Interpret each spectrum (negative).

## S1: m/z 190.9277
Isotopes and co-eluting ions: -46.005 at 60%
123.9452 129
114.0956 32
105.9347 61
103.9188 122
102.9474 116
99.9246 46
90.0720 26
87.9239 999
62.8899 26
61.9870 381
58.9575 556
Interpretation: Likely inorganic or metal-containing ion. It comes off at 0.6 min. Energy setting: 60.

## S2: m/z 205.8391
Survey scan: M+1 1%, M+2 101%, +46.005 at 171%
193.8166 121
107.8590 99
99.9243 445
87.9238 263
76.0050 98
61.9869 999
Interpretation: Likely inorganic or metal-containing ion. A better scan would help confirm this. It comes off at 0.6 min. Energy setting: 60.

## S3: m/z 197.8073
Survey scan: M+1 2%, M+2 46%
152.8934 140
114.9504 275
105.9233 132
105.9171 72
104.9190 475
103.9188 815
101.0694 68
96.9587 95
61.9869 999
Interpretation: Likely inorganic or metal-containing ion. It comes off at 0.7 min. Energy setting: 60.

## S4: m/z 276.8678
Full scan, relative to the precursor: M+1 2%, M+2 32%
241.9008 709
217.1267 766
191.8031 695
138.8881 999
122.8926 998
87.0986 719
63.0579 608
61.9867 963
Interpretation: Likely inorganic or metal-containing ion. It comes off at 0.6 min. Energy setting: 60.

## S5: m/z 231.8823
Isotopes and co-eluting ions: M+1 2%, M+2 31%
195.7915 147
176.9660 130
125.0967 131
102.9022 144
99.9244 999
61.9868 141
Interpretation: Likely inorganic or metal-containing ion. It comes off at 0.7 min. Energy setting: 60.

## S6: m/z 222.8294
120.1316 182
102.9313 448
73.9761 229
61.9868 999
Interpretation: Likely inorganic or metal-containing ion. A better scan would help confirm this. It comes off at 0.6 min. Energy setting: 60.

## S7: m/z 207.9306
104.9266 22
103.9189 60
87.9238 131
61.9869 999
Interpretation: Likely inorganic or metal-containing ion. The spectrum may be mixed. It comes off at 0.8 min. Energy setting: 60.

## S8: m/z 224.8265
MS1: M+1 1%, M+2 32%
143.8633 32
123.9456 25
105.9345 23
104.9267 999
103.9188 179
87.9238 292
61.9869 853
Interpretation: Likely inorganic or metal-containing ion. It comes off at 0.9 min. Energy setting: 60.

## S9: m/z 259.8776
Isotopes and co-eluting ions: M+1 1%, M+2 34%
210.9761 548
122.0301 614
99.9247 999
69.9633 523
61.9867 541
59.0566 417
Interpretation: Likely inorganic or metal-containing ion. It comes off at 0.7 min. Energy setting: 60.

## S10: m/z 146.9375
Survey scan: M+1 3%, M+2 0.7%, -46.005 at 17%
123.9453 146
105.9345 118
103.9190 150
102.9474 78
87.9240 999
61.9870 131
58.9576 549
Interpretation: Likely inorganic or metal-containing ion. It comes off at 0.7 min. Energy setting: 60.

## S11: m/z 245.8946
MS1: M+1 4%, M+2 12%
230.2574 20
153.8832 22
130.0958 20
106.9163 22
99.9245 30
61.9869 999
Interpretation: Likely inorganic or metal-containing ion. A better scan would help confirm this. It comes off at 0.8 min. Energy setting: 60.

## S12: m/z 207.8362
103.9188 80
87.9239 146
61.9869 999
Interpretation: Likely inorganic or metal-containing ion. The spectrum may be mixed. It comes off at 0.6 min. Energy setting: 60.

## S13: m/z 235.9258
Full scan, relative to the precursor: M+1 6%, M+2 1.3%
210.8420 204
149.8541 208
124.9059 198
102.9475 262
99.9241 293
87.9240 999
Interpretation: Likely inorganic or metal-containing ion. It comes off at 0.7 min. Energy setting: 60.

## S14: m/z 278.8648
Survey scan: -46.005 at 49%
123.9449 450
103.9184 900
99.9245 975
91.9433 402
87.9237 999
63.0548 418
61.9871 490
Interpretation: Likely inorganic or metal-containing ion. A better scan would help confirm this. It comes off at 0.9 min. Energy setting: 60.

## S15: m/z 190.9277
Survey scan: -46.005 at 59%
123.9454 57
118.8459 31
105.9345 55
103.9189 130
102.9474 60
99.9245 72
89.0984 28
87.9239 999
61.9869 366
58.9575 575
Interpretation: Likely inorganic or metal-containing ion. It comes off at 0.8 min. Energy setting: 60.

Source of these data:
Sample origin: Rattus norvegicus
MS platform: Thermo Q Exactive Orbitrap
Time: 2 weeks
Treatment: normal saline (CCl4 model control)
Material: feces
Health: CCl4-induced liver fibrosis
Sample metadata: concentration: 0.90%; sample source: normal saline
Dataset: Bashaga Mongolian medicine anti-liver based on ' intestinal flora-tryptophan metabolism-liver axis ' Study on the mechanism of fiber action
